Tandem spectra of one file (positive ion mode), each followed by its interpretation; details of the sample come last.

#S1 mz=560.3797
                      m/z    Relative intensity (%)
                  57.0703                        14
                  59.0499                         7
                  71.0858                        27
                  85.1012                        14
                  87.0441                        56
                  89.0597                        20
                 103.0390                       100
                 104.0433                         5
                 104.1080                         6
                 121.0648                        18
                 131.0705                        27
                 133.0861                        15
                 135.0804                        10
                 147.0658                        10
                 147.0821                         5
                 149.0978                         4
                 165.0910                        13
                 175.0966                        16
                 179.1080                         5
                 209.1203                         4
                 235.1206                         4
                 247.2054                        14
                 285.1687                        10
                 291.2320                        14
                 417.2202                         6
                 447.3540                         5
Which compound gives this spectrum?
Main product ions: 131.0705 C6H11O3+, 103.0390 C4H7O3+, 87.0441 C4H7O2+, 71.0858 C5H11+. [M+NH4]+ of C29H50O9; a weak lead is CCCCCCCCCc1ccc(OCCOCCOCCOCCOCCOCCOCC(=O)O)cc1 or something close to it. Eluted at 327 s.
Chance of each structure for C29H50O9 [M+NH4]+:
  CCCCCCCCCc1ccc(OCCOCCOCCOCCOCCOCCOCC(=O)O)cc1 36%
  CCC(C)CCC(CC)c1ccc(OCCOCCOCCOCCOCCOCCOCC(=O)O)cc1 8%
  not listed 56%

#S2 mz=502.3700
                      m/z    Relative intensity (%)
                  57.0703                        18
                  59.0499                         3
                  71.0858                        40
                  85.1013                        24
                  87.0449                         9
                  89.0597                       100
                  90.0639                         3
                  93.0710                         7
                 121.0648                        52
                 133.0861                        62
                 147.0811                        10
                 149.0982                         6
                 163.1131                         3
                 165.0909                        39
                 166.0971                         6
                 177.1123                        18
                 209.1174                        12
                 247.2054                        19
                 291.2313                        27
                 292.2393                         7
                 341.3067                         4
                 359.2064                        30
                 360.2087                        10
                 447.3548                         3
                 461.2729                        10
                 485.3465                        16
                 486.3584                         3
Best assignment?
[M+NH4]+ of C27H48O7; a weak lead is CCCCCCCCCc1ccc(OCCOCCOCCOCCOCCOCCO)cc1 or something close to it. Eluted at 328 s.
Chance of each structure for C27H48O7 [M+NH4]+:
  CCCCCCC(C)(C)c1ccc(OCCOCCOCCOCCOCCOCCO)cc1 21%
  CCCCCCCCCc1ccc(OCCOCCOCCOCCOCCOCCO)cc1 14%
  not listed 65%

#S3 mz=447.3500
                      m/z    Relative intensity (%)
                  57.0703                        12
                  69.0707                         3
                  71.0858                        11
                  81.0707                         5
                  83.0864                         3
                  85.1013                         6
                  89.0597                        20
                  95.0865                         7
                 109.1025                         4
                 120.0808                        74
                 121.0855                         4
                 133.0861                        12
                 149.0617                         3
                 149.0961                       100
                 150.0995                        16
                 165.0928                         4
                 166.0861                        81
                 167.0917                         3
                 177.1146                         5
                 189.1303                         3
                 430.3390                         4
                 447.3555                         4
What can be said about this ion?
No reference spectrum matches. Formula: undetermined. Low-mass fragments fit 120.0808 C8H10N+, 95.0865 C7H11+, 89.0597 C4H9O2+, 71.0858 C5H11+, 57.0703 C4H9+. Commonly read as 120.0808 (phenylalanine immonium), 89.0597 (polyethylene glycol unit), though other structures fit. Eluted at 328 s.

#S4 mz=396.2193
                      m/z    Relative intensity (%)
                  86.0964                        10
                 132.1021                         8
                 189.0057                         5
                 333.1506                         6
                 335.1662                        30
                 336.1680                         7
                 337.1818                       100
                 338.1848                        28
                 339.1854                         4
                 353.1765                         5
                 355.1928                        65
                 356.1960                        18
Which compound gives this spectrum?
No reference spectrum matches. Ranked ion formulas (unconfirmed): C24H30NO4+ 0.54; C21H34NO4S+ 0.31. If right, neutral C24H29NO4, [M+H]+. Low-mass fragments fit 86.0964 C5H12N+. Eluted at 328 s.

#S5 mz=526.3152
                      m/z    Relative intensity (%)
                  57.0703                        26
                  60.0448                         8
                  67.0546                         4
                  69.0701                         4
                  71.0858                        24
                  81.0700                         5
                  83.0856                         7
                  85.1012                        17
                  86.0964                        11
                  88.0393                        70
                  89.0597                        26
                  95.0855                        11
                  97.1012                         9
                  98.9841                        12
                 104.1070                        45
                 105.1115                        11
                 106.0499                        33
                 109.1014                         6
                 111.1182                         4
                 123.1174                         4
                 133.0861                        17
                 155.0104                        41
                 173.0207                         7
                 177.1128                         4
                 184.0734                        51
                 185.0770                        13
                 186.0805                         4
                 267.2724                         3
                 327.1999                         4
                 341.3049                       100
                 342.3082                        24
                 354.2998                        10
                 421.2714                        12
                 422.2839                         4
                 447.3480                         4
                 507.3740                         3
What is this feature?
Tentatively the lipid LPS 18:0 (C24H48NO9P, [M+H]+). Eluted at 332 s.

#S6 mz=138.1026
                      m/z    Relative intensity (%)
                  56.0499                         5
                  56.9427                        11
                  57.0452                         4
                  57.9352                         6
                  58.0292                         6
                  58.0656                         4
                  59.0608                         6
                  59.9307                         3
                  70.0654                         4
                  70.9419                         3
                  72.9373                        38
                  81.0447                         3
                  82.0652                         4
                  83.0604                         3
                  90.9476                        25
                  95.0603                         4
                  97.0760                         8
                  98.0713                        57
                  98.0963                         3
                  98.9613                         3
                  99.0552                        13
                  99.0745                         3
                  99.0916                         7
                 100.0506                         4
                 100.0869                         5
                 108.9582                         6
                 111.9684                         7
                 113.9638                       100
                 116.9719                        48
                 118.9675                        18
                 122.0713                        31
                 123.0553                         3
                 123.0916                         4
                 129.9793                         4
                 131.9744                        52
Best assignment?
The ion is C7H12N3+. Much of the strong signal is not assigned to this ion. Eluted at 332 s.

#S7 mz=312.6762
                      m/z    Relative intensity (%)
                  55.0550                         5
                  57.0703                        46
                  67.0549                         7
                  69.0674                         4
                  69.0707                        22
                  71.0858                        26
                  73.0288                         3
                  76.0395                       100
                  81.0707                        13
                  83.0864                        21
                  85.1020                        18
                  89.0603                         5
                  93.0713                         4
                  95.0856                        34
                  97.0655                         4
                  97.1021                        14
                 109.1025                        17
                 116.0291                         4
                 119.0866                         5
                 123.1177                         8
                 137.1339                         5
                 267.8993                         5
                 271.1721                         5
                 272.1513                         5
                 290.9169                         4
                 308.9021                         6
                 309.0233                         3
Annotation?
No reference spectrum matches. Formula: undetermined. Low-mass fragments fit 95.0856 C7H11+, 76.0395 C2H6NO2+, 71.0858 C5H11+, 69.0707 C5H9+, 57.0703 C4H9+. Eluted at 333 s.

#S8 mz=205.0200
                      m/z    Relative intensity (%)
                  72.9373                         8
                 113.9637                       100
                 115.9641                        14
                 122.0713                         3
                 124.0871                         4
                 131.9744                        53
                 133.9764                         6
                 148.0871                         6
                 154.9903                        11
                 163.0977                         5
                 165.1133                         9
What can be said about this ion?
Likely inorganic or metal-containing ion. Eluted at 333 s.

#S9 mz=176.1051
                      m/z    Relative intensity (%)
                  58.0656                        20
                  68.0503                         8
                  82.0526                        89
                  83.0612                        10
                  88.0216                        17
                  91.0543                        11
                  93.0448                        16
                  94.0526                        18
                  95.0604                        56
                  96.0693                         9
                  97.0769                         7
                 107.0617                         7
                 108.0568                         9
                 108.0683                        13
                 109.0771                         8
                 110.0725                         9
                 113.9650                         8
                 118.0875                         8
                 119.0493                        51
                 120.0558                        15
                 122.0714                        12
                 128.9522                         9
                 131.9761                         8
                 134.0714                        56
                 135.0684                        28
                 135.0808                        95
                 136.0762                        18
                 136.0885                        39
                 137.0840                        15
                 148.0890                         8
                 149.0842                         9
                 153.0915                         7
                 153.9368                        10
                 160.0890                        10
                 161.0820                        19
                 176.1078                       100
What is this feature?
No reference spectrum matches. Formula: undetermined. Low-mass fragments fit 118.0875 C5H12NO2+, 109.0771 C6H9N2+, 91.0543 C7H7+, 83.0612 C4H7N2+, 58.0656 C3H8N+. Eluted at 333 s.

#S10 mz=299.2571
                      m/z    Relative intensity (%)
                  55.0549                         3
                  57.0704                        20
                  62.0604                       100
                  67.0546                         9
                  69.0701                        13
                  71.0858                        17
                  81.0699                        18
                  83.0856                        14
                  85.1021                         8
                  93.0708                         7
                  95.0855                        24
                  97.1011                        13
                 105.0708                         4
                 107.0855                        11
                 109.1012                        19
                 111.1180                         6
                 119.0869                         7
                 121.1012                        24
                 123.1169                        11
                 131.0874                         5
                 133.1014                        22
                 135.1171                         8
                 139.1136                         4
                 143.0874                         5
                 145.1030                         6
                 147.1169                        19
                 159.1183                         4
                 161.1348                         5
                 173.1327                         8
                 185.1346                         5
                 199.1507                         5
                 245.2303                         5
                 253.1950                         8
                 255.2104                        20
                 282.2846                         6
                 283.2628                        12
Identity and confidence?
Peaks explained: 133.1014 C10H13+, 121.1012 C9H13+, 95.0855 C7H11+. The ion is C18H35O3+. Eluted at 335 s.
Chance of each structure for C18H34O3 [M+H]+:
  FA 18:1+1O, CCCCCCCCC1OC1CCCCCCCC(=O)O 15%
  not listed 85%

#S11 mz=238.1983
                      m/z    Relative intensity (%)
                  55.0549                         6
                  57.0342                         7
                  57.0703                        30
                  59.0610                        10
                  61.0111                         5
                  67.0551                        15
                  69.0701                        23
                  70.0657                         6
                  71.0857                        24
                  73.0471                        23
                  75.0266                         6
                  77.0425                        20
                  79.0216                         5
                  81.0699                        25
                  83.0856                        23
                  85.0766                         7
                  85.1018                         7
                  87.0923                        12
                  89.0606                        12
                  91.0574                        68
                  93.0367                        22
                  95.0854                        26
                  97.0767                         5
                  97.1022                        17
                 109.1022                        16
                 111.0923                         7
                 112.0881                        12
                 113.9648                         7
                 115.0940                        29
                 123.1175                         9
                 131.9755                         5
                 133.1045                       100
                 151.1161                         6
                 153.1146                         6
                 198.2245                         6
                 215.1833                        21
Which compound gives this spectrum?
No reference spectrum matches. Formula: undetermined. Eluted at 335 s.

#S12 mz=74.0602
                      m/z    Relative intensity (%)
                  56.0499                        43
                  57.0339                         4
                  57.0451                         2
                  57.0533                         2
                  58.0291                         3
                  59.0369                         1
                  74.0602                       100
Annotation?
Main product ions: 58.0291 C2H4NO+, 57.0339 C3H5O+, 56.0499 C3H6N+. Ion C3H8NO+, likely [M+H]+ of C3H7NO; structure open. Eluted at 335 s.
Chance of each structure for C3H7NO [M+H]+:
  Aminoacetone, CC(=O)CN 42%
  Acetone oxime, CC(C)=NO 6%
  N-Methylacetamide, CNC(C)=O 3%
  3-Aminopropanal, NCCC=O 3%
  not listed 46%

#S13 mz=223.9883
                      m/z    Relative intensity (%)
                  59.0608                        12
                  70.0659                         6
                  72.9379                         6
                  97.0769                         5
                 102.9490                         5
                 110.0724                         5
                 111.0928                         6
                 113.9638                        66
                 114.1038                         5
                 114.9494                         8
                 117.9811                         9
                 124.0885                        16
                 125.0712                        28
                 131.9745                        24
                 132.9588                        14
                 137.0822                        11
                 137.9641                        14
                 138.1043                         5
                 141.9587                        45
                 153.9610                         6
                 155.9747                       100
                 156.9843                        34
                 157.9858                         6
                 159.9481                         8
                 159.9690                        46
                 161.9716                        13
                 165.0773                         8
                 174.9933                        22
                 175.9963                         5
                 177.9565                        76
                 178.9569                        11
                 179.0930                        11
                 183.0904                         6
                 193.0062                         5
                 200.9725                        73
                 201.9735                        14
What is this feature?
Likely inorganic or metal-containing ion. Eluted at 335 s.

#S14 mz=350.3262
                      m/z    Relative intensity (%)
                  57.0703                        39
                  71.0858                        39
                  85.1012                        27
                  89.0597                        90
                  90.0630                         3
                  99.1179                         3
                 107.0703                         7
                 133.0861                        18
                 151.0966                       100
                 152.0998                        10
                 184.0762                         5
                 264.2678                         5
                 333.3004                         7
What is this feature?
[M+NH4]+ of C19H40O4; a weak lead is 2-[2-(2-tridecoxyethoxy)ethoxy]ethanol, CCCCCCCCCCCCCOCCOCCOCCO or something close to it. Class: Organooxygen compounds. Eluted at 335 s.
Chance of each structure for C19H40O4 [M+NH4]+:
  2-[2-(2-tridecoxyethoxy)ethoxy]ethanol, CCCCCCCCCCCCCOCCOCCOCCO 59%
  2-[2-[2-(11-methyldodecoxy)ethoxy]ethoxy]ethanol, CC(C)CCCCCCCCCCOCCOCCOCCO 7%
  not listed 34%

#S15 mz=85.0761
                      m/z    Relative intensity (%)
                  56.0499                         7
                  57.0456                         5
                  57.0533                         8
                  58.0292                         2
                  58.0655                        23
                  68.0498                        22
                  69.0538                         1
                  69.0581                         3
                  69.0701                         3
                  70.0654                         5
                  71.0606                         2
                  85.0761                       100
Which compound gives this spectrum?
Ion C4H9N2+, likely [M+H]+ of C4H8N2; structure open. Eluted at 336 s.

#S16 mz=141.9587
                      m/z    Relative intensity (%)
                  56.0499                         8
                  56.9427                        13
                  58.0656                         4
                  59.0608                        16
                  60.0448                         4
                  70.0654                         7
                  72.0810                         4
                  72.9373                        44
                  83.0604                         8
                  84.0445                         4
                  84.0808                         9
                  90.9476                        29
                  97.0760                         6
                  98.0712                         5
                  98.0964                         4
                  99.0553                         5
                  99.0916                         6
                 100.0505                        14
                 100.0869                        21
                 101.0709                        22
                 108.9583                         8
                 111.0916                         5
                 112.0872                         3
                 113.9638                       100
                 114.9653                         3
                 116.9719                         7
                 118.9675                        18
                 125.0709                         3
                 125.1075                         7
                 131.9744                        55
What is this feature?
Likely inorganic or metal-containing ion. This scan alone may not settle the call. Eluted at 338 s.

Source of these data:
Organism: Mus musculus
Mass spectrometer: Q Exactive
Material: feces
Medium: high-fat diet
Time: age 14.5 weeks
Health: obstructive sleep apnea model
Genotype: Ldlr knockout
Method: RPLC positive mode Q Exactive
Treatment: intermittent hypoxia and hypercapnia
Title: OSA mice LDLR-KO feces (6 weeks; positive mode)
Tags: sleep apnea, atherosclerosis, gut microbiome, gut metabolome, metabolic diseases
